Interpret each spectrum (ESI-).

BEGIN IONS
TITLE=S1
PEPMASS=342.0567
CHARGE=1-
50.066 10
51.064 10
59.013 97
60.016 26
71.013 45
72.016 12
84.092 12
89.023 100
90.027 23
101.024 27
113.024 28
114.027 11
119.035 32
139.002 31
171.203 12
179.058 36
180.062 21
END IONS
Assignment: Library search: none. Tentative formulas, best first: C12H12N3O9- 0.18. The spectrum may be mixed. It comes off at 2.7 min. Collision energy 40.

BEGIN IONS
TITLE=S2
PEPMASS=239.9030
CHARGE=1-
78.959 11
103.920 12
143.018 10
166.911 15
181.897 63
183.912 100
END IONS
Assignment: Likely inorganic or metal-containing ion. Estimated probability 0.80. It comes off at 2.7 min. Collision energy 40.

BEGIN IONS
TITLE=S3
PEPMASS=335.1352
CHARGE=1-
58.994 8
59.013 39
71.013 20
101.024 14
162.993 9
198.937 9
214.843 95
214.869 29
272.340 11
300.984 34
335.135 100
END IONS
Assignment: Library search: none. Formula: undetermined. It comes off at 2.7 min. Collision energy 40.

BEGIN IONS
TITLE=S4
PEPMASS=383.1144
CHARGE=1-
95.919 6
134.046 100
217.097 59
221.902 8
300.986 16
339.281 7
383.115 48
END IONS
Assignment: [M-H]- of C14H20N6O5S; best candidate, uncertain: S-adenosylhomocysteine, Nc1ncnc2c1ncn2C1OC(CSCCC(N)C(=O)O)C(O)C1O. Estimated probability 0.56. It comes off at 2.7 min. Collision energy 40.
Fragment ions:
134.046 = C5H4N5-
217.097 = C12H13N2O2- (loss of C2H6N4O3S)
383.115 = precursor
Possible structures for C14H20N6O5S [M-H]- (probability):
S-adenosylhomocysteine, Nc1ncnc2c1ncn2C1OC(CSCCC(N)C(=O)O)C(O)C1O 56%
not listed 44%

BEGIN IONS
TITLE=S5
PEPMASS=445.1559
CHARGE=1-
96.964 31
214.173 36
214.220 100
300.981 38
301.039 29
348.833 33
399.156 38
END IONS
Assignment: Ion formula probably C16H29O14-. This ion alone may not settle the call. Much of the strong signal is not assigned to this ion. It comes off at 2.8 min. Collision energy 40.

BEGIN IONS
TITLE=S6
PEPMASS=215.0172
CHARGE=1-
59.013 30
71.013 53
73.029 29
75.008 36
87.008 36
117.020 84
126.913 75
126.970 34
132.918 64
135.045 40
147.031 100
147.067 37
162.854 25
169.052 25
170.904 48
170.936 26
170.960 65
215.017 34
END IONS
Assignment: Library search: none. Formula: undetermined. The spectrum may be mixed. It comes off at 2.8 min. Collision energy 40.

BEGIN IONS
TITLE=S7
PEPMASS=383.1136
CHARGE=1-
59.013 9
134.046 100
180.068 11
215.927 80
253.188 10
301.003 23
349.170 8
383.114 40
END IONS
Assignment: [M-H]- of C14H20N6O5S; best candidate, uncertain: S-adenosylhomocysteine, Nc1ncnc2c1ncn2C1OC(CSCCC(N)C(=O)O)C(O)C1O. It comes off at 2.8 min. Collision energy 40.

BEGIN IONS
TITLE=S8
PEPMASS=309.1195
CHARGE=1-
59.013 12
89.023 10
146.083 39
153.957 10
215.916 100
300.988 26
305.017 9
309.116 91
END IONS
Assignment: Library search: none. Formula: undetermined. The spectrum may be mixed. It comes off at 2.8 min. Collision energy 40.

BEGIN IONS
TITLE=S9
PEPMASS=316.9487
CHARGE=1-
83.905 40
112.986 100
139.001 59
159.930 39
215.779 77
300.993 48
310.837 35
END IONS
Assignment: Likely inorganic or metal-containing ion. Estimated probability 0.65. The spectrum may be mixed. It comes off at 2.8 min. Collision energy 40.

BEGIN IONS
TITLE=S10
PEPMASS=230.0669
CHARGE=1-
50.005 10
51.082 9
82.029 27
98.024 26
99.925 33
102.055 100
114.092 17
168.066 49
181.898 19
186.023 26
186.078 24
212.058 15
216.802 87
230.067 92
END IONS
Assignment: Ion formula probably C9H12NO6-. Estimated probability 0.89. It comes off at 2.8 min. Collision energy 40.
Fragment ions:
82.029 = C4H4NO- (loss of C5H8O5)
98.024 = C4H4NO2- (loss of C5H8O4)
102.055 = C4H8NO2- (loss of C5H4O4)
114.092 = C6H12NO- (loss of C3O5)
168.066 = C8H10NO3- (loss of CH2O3)
230.067 = precursor

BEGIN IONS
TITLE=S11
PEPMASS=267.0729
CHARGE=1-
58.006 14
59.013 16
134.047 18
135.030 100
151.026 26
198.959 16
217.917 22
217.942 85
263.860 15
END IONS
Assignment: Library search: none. Formula: undetermined. Mass differences fit C5H8O4 to 135.030. It comes off at 2.8 min. Collision energy 40.

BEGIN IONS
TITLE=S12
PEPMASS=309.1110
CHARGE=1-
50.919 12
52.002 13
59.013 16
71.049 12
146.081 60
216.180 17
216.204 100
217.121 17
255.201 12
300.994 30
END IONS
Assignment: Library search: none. Formula: undetermined. The spectrum may be mixed. It comes off at 2.8 min. Collision energy 40.

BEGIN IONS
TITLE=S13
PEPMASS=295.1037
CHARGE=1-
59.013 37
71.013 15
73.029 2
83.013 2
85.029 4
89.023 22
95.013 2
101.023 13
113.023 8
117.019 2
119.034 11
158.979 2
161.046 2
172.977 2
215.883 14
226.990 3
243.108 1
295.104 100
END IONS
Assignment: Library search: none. Formula: undetermined. It comes off at 2.8 min. Collision energy 40.

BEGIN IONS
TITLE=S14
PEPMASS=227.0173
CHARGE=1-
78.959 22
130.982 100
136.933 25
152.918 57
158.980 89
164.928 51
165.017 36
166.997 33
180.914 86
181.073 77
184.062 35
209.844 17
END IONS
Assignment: Ion formula C7H8NaO7-; adduct and structure open. This ion alone may not settle the call. Much of the strong signal is not assigned to this ion. The spectrum may be mixed. It comes off at 2.8 min. Collision energy 40.

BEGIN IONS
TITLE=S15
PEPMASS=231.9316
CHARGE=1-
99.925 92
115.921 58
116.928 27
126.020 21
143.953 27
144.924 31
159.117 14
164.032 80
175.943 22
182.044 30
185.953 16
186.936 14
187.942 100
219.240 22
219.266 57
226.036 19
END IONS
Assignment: Likely inorganic or metal-containing ion. Estimated probability 0.80. It comes off at 2.8 min. Collision energy 40.

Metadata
Sample origin: Triticum aestivum
MS platform: Thermo Q Exactive HF-X Orbitrap
Strain: Zhoumai 22
Method: negative polarity, C18
Material: grain
Extract: 80% methanol
Sample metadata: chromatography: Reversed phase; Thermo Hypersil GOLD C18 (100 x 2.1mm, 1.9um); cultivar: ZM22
Study: Comparative untargeted metabolomics analysis the wheat grains in cultivars zhengmai 7698 and zhoumai 22
